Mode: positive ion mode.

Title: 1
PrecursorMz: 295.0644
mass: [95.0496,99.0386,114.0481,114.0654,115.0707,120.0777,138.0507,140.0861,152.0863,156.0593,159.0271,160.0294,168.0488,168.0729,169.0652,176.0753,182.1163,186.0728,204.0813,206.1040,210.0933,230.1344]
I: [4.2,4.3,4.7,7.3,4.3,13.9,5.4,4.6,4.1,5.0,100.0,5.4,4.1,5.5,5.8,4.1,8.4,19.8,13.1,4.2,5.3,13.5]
ion: [null,null,null,null,null,null,null,null,null,null,"C5H4N4NaO+",null,null,null,null,null,null,null,null,null,null,null]
ID: Tentatively Allopurinol, Oc1ncnc2n[nH]cc12 or a related isomer (C5H4N4O, [2M+Na]+). Another ion of the same compound would help confirm this. Observed at 23 s.

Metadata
Source given for the study: animalia
MS platform: maXis
Preparation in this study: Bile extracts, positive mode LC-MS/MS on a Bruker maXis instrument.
Method: positive mode LC-MS/MS, maXis
Material: intestine
Dataset: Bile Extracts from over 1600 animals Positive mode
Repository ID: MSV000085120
